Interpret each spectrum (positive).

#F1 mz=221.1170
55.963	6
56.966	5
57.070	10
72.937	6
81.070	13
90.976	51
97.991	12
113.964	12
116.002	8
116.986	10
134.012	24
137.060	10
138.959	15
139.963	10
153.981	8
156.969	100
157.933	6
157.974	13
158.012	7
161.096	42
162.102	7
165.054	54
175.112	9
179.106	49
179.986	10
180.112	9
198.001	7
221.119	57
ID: Mass differences fit C2H2O to 179.106, C4H8 to 165.054, C2H4O2 to 161.096. Formula: undetermined. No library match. It comes off at 441 s.

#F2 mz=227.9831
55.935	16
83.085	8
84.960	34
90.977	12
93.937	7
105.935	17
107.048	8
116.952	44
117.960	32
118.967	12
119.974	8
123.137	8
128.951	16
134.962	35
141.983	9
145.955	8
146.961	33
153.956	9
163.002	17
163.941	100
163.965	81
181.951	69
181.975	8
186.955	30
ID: Likely inorganic or metal-containing ion. Confidence 0.80. It comes off at 443 s.

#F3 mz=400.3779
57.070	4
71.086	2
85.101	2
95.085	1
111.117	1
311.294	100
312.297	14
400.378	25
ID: Best ion formula, uncertain: C24H50NO3+. Confidence 0.86. It comes off at 455 s.
Annotated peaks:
  400.378: C24H50NO3+ precursor
  311.294: C20H39O2+ (C4H11NO lost)
  57.070: C4H9+
Possible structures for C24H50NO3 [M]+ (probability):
  2-hydroxyethyl-dimethyl-(2-octadecanoyloxyethyl)azanium, CCCCCCCCCCCCCCCCCC(=O)OCC[N+](C)(C)CCO: 45%
  other: 55%

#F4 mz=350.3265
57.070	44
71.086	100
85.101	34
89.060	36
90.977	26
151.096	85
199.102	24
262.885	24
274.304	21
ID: Tentatively 2-[2-(2-tridecoxyethoxy)ethoxy]ethanol, CCCCCCCCCCCCCOCCOCCOCCO or a related isomer (C19H40O4, [M+NH4]+). Likely class: Organooxygen compounds. Confidence 0.62. It comes off at 471 s.
Annotated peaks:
  151.096: C6H15O4+
  85.101: C6H13+
  71.086: C5H11+
  57.070: C4H9+
Possible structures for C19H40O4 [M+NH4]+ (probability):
  2-[2-(2-tridecoxyethoxy)ethoxy]ethanol, CCCCCCCCCCCCCOCCOCCOCCO: 62%
  2-[2-(2-tridecan-2-yloxyethoxy)ethoxy]ethanol, CCCCCCCCCCCC(C)OCCOCCOCCO: 4%
  other: 34%

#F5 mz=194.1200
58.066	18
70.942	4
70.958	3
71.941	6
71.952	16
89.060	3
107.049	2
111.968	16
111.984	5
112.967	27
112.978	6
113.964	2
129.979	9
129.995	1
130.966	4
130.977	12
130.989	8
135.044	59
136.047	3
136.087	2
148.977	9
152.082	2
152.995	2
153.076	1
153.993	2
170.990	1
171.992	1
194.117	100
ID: C11H16NO2+; most likely C11H15NO2 as [M+H]+. No structure assigned. It comes off at 489 s.

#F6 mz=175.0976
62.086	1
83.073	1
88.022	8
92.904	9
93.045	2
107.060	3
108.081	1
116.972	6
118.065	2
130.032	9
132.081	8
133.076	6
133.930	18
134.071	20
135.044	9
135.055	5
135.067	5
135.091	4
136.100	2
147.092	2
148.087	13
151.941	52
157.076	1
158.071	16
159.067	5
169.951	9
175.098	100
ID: Best ion formula, uncertain: C9H11N4+. This spectrum alone may not be enough to confirm it. It comes off at 526 s.

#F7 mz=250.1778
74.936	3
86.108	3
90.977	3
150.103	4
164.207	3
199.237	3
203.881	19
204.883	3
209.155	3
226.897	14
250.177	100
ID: Likely inorganic or metal-containing ion. Confidence 0.80. It comes off at 534 s.

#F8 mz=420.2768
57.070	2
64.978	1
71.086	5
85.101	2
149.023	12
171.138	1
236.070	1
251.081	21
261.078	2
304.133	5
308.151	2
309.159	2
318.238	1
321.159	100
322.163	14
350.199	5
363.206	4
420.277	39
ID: Ranked ion formulas (unconfirmed): C21H42NO5S+ (82% of fragment height). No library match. It comes off at 580 s.

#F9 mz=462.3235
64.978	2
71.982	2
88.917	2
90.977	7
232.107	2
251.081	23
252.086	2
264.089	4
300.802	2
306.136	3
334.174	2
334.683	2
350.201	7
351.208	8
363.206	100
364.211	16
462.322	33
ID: Ranked ion formulas (unconfirmed): C24H48NO5S+ (62% of fragment height). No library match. It comes off at 603 s.

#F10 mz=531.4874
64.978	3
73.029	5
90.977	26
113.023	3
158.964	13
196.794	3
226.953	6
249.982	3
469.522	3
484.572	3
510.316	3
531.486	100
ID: Formula: undetermined. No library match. It comes off at 650 s.

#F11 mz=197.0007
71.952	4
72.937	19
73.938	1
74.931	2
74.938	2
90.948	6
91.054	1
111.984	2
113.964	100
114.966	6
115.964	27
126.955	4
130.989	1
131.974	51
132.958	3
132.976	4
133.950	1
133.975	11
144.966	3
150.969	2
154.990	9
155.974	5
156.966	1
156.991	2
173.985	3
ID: Likely inorganic or metal-containing ion. Confidence 0.80. It comes off at 720 s.

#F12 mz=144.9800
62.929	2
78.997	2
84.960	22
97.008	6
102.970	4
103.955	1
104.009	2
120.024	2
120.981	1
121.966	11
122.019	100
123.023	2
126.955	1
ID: Likely inorganic or metal-containing ion. Confidence 0.80. It comes off at 743 s.

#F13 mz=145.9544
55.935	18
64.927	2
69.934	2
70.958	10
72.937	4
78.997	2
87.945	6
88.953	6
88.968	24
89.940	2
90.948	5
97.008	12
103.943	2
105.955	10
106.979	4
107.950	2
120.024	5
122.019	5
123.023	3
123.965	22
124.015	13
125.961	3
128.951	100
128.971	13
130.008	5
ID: Likely inorganic or metal-containing ion. Confidence 0.80. It comes off at 746 s.

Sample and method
Acquired on: Q Exactive
Sample: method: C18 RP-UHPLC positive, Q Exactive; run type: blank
Data set: cheese cultures - Jan 2018
